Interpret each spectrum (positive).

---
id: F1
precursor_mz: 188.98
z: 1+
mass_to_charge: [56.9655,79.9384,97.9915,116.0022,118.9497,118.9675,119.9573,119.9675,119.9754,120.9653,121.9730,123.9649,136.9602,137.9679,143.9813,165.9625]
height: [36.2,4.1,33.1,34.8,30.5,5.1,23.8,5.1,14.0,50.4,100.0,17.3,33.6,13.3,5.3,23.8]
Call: Likely inorganic or metal-containing ion. Retention time: 7 s.

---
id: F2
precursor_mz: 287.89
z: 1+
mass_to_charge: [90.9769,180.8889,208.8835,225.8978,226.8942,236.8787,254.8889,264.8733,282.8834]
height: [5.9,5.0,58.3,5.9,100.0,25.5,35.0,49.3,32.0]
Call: Likely inorganic or metal-containing ion. Retention time: 7 s.

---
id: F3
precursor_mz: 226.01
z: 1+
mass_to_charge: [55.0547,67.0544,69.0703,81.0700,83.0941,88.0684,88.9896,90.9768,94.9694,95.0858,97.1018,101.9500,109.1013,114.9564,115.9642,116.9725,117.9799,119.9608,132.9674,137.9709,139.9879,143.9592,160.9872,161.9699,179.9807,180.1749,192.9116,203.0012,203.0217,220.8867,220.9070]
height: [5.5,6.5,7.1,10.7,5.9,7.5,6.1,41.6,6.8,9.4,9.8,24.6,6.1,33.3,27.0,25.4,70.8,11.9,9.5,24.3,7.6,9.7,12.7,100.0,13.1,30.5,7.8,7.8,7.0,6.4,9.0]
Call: Likely inorganic or metal-containing ion. Retention time: 8 s.

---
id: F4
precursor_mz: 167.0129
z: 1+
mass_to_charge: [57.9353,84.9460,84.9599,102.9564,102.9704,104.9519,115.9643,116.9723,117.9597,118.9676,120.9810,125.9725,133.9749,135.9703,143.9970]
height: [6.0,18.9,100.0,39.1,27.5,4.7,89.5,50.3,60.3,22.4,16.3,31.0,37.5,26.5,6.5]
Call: Likely inorganic or metal-containing ion. Retention time: 8 s.

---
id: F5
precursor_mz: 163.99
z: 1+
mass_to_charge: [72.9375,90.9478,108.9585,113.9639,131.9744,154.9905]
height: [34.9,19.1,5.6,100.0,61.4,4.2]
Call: Likely inorganic or metal-containing ion. Retention time: 8 s.

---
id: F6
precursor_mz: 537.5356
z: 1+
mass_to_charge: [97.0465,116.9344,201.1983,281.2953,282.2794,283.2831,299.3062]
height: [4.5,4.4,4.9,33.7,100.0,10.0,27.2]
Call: No confident match or formula. Retention time: 9 s.

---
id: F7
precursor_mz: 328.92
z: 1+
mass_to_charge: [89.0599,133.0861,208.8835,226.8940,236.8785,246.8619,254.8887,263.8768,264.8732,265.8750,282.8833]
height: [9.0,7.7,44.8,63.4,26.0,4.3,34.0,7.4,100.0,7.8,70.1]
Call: Likely inorganic or metal-containing ion. Retention time: 9 s.

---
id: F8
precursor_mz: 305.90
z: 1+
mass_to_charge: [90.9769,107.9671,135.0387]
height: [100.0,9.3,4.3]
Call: Likely inorganic or metal-containing ion. Retention time: 11 s.

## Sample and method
Instrument: Q Exactive
Run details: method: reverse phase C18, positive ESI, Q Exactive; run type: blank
Title: ABX 3D Mouse Plates 1-16
